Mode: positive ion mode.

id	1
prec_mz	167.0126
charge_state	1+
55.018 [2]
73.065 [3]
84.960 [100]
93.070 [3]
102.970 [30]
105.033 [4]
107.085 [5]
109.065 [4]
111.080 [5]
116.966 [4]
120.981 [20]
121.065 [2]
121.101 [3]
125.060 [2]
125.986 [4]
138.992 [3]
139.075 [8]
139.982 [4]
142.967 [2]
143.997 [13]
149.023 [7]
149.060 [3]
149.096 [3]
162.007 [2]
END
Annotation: Likely inorganic or metal-containing ion. It comes off at 97 s.

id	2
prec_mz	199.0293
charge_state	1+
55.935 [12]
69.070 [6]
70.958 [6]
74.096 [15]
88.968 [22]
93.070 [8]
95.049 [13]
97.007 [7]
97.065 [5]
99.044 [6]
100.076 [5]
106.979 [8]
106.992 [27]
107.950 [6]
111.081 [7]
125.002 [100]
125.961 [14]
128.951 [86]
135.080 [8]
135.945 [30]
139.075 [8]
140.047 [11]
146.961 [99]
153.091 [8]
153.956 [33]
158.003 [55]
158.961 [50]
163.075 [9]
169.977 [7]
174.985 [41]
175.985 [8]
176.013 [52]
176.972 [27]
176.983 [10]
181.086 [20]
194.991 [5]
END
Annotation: No annotation. It comes off at 98 s.

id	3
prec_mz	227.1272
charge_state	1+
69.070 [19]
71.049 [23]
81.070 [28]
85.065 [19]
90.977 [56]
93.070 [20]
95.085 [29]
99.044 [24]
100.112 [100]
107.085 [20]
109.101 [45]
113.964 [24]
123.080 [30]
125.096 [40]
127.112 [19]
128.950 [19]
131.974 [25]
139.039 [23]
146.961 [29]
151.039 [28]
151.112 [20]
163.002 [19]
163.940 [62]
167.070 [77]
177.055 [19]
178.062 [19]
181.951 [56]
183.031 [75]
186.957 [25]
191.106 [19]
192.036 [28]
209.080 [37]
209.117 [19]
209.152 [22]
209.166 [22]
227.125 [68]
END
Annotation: Losses from the precursor: H2O to 209.117, 2 H2O to 191.106, C5H8O4 to 95.085, C6H10O4 to 81.070. Small ions: 151.112 C10H15O+, 139.039 C7H7O3+, 127.112 C8H15O+, 125.096 C8H13O+, 123.080 C8H11O+, 109.101 C8H13+, 107.085 C8H11+, 99.044 C5H7O2+, 95.085 C7H11+, 93.070 C7H9+, 85.065 C5H9O+, 81.070 C6H9+, 71.049 C4H7O+, 69.070 C5H9+. It comes off at 98 s.

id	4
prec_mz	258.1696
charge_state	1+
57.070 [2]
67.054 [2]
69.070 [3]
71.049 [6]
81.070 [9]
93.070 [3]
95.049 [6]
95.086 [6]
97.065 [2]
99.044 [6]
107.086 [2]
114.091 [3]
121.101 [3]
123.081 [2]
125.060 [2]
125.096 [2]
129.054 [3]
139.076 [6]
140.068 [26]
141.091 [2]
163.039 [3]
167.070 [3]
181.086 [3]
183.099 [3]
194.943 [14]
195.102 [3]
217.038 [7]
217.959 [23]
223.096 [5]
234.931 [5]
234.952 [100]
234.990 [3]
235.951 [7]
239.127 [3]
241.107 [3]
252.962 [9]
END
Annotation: Best ion formula, uncertain: C13H24NO4+. Some main peaks are unassigned, so the spectrum may be mixed. It comes off at 98 s.

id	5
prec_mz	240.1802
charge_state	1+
57.070 [12] C4H9+
67.054 [9] C5H7+
69.070 [10] C5H9+
71.049 [10] C4H7O+
71.086 [8] C5H11+
73.028 [8] C3H5O2+
81.070 [17] C6H9+
83.086 [11] C6H11+
89.060 [100] C4H9O2+
95.049 [10] C6H7O+
95.086 [16] C7H11+
99.044 [22] C5H7O2+
105.034 [12]
107.085 [17] C8H11+
109.065 [9] C7H9O+
109.101 [15] C8H13+
119.085 [8] C9H11+
121.101 [9] C9H13+
123.080 [9] C8H11O+
133.086 [50]
135.080 [8]
155.070 [11]
163.075 [13]
181.050 [22]
181.085 [19]
194.944 [9]
195.123 [97] C8H19O5+ (C2H7N lost)
199.996 [29]
200.201 [11]
205.122 [8]
217.038 [12]
217.960 [15]
218.006 [14]
223.095 [9]
223.133 [9]
223.170 [10]
END
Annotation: C10H26NO5+; most likely C10H22O5 as [M+NH4]+. No structure assigned. This scan alone may not settle the call. It comes off at 99 s.

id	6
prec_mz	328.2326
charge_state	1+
89.060 [58] C4H9O2+
107.070 [2]
133.086 [46] C6H13O3+
177.112 [17] C8H17O4+
195.122 [3]
226.893 [2]
239.149 [4]
264.872 [7]
282.884 [5]
283.175 [100] C12H27O7+ (C2H7N lost)
284.178 [7]
328.233 [12] C14H34NO7+ (precursor)
END
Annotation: Tentatively CCOCCOCCOCCOCCOCCOCCO (C14H30O7, [M+NH4]+). It comes off at 99 s.
Candidates for C14H30O7 [M+NH4]+, with the chance of each: 0.62 CCOCCOCCOCCOCCOCCOCCO; 0.38 not listed

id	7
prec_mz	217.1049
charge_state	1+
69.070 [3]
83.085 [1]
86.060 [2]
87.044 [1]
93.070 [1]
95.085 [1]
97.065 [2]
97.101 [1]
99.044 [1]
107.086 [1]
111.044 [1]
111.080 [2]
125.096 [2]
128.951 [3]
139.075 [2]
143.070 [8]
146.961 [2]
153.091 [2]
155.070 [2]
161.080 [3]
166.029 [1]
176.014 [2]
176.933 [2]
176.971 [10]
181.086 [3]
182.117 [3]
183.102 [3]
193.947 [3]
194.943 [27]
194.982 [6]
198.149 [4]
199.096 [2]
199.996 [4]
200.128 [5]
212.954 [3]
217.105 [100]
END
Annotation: Best ion formula, uncertain: C9H14N4NaO+. This scan alone may not settle the call. It comes off at 103 s.

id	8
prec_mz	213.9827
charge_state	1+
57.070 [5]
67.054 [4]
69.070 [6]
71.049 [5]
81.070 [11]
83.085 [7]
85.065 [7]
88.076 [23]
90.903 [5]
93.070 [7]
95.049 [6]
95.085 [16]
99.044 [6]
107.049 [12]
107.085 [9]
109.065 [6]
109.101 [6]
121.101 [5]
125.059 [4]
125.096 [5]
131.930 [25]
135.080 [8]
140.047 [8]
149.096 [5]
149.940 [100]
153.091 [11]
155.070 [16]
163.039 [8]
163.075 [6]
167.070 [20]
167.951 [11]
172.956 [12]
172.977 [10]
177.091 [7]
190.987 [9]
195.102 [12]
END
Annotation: Not annotated. It comes off at 103 s.

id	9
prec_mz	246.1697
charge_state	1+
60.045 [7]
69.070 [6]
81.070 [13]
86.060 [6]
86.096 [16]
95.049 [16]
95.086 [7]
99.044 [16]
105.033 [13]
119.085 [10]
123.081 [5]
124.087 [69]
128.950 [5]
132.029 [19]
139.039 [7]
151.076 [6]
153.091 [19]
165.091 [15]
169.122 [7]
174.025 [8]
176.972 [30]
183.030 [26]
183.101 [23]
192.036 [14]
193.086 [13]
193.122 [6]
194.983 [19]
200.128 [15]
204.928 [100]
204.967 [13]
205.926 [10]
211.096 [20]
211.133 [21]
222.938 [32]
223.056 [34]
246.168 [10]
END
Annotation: C12H24NO4+; most likely C12H20O4 as [M+NH4]+. No structure assigned. Some main peaks are unassigned, so the spectrum may be mixed. It comes off at 104 s.

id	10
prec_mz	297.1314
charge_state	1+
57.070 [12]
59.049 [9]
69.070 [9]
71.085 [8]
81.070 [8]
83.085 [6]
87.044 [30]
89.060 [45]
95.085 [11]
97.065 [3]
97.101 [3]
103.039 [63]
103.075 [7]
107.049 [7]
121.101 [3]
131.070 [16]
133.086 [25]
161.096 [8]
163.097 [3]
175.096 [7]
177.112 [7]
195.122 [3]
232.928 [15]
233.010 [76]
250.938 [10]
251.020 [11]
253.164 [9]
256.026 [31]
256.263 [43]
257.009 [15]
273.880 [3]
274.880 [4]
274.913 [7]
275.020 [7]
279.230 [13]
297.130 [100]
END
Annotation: Small ions: 161.096 C11H13O+, 133.086 C6H13O3+, 131.070 C6H11O3+, 107.049 C7H7O+, 103.075 C5H11O2+, 103.039 C4H7O3+, 95.085 C7H11+, 89.060 C4H9O2+, 87.044 C4H7O2+, 83.085 C6H11+, 81.070 C6H9+, 71.085 C5H11+, 69.070 C5H9+, 59.049 C3H7O+, 57.070 C4H9+. It comes off at 105 s.

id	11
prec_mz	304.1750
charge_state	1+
69.034 [3]
90.977 [3]
113.060 [100] C6H9O2+ (piece *CCOC(=O)C(=C)C)
114.063 [3]
137.060 [48] C8H9O2+
138.063 [8]
185.117 [5] C10H17O3+
253.880 [4]
END
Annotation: [M+NH4]+ of C14H22O6, probably C=C(C)C(=O)OCCOCCOCCOC(=O)C(=C)C. It comes off at 105 s.
Candidates for C14H22O6 [M+NH4]+, with the chance of each: 0.76 C=C(C)C(=O)OCCOCCOCCOC(=O)C(=C)C; 0.24 not listed

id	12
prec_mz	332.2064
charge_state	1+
105.033 [5] C7H5O+
113.060 [8] C6H9O2+
137.060 [27] C8H9O2+
149.060 [100] C9H9O2+
150.063 [7]
167.070 [31] C9H11O3+
288.099 [4]
308.900 [6]
332.209 [8] C16H30NO6+ (precursor)
END
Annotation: C16H30NO6+; most likely C16H26O6 as [M+NH4]+. No structure assigned. This scan alone may not settle the call. It comes off at 107 s.

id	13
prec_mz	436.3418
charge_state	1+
57.070 [12] C4H9+
71.086 [19] C5H11+
113.132 [3]
137.060 [2]
149.023 [100] C8H5O3+
150.026 [2]
167.034 [21] C8H7O4+
END
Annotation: C26H46NO4+; most likely C26H42O4 as [M+NH4]+. No structure assigned. It comes off at 107 s.
Candidates for C26H42O4 [M+NH4]+, with the chance of each: 0.11 Dinonyl phthalate, CCCCCCCCCOC(=O)c1ccccc1C(=O)OCCCCCCCCC; 0.05 Octyl decyl phthalate, CCCCCCCCCCOC(=O)c1ccccc1C(=O)OCCCCCCCC; 0.04 1-O-heptyl 2-O-undecyl benzene-1,2-dicarboxylate, CCCCCCCCCCCOC(=O)c1ccccc1C(=O)OCCCCCCC; 0.03 bis(2-ethylheptyl) benzene-1,2-dicarboxylate, CCCCCC(CC)COC(=O)c1ccccc1C(=O)OCC(CC)CCCCC; 0.77 not listed

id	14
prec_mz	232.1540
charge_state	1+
55.055 [16] C4H7+
60.045 [16] C2H6NO+
69.070 [15] C5H9+
72.044 [17] C3H6NO+
72.081 [34] C4H10N+
76.039 [14] C2H6NO2+
81.070 [16] C6H9+
83.085 [19] C6H11+
86.060 [100] C4H8NO+
95.049 [13] C6H7O+
95.086 [16] C7H11+
97.065 [14] C6H9O+
99.044 [12] C5H7O2+
105.033 [63] C7H5O+
111.080 [17] C7H11O+
111.969 [16]
118.050 [54] C4H8NO3+
123.080 [15] C8H11O+
128.071 [37] C6H10NO2+
129.979 [13]
145.101 [12]
149.941 [13]
164.920 [33]
167.950 [74]
168.102 [34] C9H14NO2+ (C2H8O2 lost)
168.946 [15]
174.128 [53]
175.096 [65] C8H15O4+ (C3H7N lost)
180.043 [17]
186.113 [40] C9H16NO3+ (C2H6O lost)
191.034 [12]
191.068 [12]
204.080 [15]
208.955 [50]
214.108 [30]
215.090 [12]
END
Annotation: Composition C11H22NO4+; not identified further. This scan alone may not settle the call. It comes off at 108 s.

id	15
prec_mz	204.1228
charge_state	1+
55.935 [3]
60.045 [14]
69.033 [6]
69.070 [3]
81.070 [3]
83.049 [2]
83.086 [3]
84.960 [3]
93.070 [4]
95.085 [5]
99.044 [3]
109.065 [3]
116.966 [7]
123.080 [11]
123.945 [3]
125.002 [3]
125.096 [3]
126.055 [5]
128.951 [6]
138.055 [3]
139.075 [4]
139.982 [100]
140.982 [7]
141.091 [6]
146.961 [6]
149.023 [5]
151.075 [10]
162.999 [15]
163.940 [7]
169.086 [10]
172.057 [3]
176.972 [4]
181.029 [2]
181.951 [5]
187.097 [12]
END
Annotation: C9H18NO4+; most likely C9H14O4 as [M+NH4]+. No structure assigned. Some main peaks are unassigned, so the spectrum may be mixed. It comes off at 108 s.

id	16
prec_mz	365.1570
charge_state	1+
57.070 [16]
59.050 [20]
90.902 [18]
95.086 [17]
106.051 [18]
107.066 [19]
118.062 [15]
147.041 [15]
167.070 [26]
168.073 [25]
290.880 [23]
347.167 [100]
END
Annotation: Small ions: 95.086 C7H11+, 59.050 C3H7O+, 57.070 C4H9+. It comes off at 109 s.

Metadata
Source given for the study: built environment
Acquired on: Q Exactive
Preparation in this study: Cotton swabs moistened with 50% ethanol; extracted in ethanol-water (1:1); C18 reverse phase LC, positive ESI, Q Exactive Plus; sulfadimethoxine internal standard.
Surface location: 1st floor directory by grand staircase
Method: C18 positive ESI Q Exactive Plus
Material: plastic surface swab
Extract: 50% ethanol
Setting: research building
Title: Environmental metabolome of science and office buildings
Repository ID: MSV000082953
